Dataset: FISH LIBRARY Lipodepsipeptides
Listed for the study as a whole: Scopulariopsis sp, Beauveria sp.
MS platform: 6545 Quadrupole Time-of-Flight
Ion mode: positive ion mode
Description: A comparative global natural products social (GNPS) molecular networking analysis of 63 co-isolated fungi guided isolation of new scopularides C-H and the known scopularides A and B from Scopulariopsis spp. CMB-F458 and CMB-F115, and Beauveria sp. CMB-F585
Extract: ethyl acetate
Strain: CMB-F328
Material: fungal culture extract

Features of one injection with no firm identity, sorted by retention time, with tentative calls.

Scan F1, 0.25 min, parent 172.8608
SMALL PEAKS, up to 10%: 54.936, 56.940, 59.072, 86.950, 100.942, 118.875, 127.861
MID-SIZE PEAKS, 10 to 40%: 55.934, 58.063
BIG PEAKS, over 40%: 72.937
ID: Likely inorganic or metal-containing ion.

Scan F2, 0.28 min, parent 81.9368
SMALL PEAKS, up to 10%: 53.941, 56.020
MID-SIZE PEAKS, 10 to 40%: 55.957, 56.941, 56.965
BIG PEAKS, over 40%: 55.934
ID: Likely inorganic or metal-containing ion.

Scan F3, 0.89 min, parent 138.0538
SMALL PEAKS, up to 10%: 52.947, 56.933, 57.934, 60.988, 66.035 [C4H4N+], 67.048, 70.958, 93.057, 95.074
MID-SIZE PEAKS, 10 to 40%: 51.022 [C4H3+], 52.033, 65.039 [C5H5+], 78.034 [C5H4N+], 79.041, 81.939, 92.051 [C6H6N+], 94.066 [C6H8N+]
BIG PEAKS, over 40%: 55.934
ID: Ion formula C7H8NO2+; adduct and structure open. A better scan would help confirm this.

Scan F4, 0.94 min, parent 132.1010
SMALL PEAKS, up to 10%: 63.021 [C5H3+], 77.036
MID-SIZE PEAKS, 10 to 40%: 51.022 [C4H3+], 59.070
BIG PEAKS, over 40%: 58.065 [C3H8N+]
ID: C6H14NO2+; most likely C6H13NO2 as [M+H]+. No structure assigned.
Ranked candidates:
- Alanine betaine, CC(C(=O)[O-])[N+](C)(C)C as [M+H]+: 29%
- (2-methoxy-2-oxoethyl)-trimethylazanium, COC(=O)C[N+](C)(C)C as [M]+: 6%
- Beta-alanine betaine, C[N+](C)(C)CCC(=O)[O-] as [M+H]+: 5%
- (3-hydroxy-2-oxopropyl)-trimethylazanium, C[N+](C)(C)CC(=O)CO as [M]+: 3%
- something else: 57%

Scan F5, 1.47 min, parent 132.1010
SMALL PEAKS, up to 10%: 51.022 [C4H3+], 52.029, 60.076, 89.038, 90.899, 107.053
MID-SIZE PEAKS, 10 to 40%: 55.933, 59.073, 77.037
BIG PEAKS, over 40%: 58.065 [C3H8N+]
ID: C6H14NO2+; most likely C6H13NO2 as [M+H]+. No structure assigned.
Ranked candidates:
- Alanine betaine, CC(C(=O)[O-])[N+](C)(C)C as [M+H]+: 32%
- (2-methoxy-2-oxoethyl)-trimethylazanium, COC(=O)C[N+](C)(C)C as [M]+: 7%
- Beta-alanine betaine, C[N+](C)(C)CCC(=O)[O-] as [M+H]+: 4%
- (3-hydroxy-2-oxopropyl)-trimethylazanium, C[N+](C)(C)CC(=O)CO as [M]+: 4%
- something else: 53%

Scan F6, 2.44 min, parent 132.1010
SMALL PEAKS, up to 10%: 52.027, 53.037 [C4H5+], 55.018, 57.055, 62.927, 65.040 [C5H5+], 74.060, 76.994, 78.039, 90.049, 100.933
MID-SIZE PEAKS, 10 to 40%: 59.074, 77.040
BIG PEAKS, over 40%: 58.065 [C3H8N+]
ID: C6H14NO2+; most likely C6H13NO2 as [M+H]+. No structure assigned.
Ranked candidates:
- Alanine betaine, CC(C(=O)[O-])[N+](C)(C)C as [M+H]+: 32%
- (2-methoxy-2-oxoethyl)-trimethylazanium, COC(=O)C[N+](C)(C)C as [M]+: 7%
- Beta-alanine betaine, C[N+](C)(C)CCC(=O)[O-] as [M+H]+: 4%
- (3-hydroxy-2-oxopropyl)-trimethylazanium, C[N+](C)(C)CC(=O)CO as [M]+: 4%
- something else: 53%

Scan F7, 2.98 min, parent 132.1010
SMALL PEAKS, up to 10%: 52.024, 53.040 [C4H5+], 56.048 [C3H6N+], 76.933, 117.056
MID-SIZE PEAKS, 10 to 40%: 51.022 [C4H3+], 59.069, 77.036
BIG PEAKS, over 40%: 58.064 [C3H8N+]
ID: C6H14NO2+; most likely C6H13NO2 as [M+H]+. No structure assigned.
Ranked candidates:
- Alanine betaine, CC(C(=O)[O-])[N+](C)(C)C as [M+H]+: 33%
- (2-methoxy-2-oxoethyl)-trimethylazanium, COC(=O)C[N+](C)(C)C as [M]+: 7%
- Beta-alanine betaine, C[N+](C)(C)CCC(=O)[O-] as [M+H]+: 4%
- (3-hydroxy-2-oxopropyl)-trimethylazanium, C[N+](C)(C)CC(=O)CO as [M]+: 4%
- something else: 52%

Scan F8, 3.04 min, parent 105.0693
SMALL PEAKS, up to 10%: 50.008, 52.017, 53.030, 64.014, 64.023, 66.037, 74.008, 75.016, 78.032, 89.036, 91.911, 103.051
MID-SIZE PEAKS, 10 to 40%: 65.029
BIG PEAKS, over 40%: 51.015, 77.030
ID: Ion formula probably C8H9+. A better scan would help confirm this. Some main peaks are unassigned, so the spectrum may be mixed.
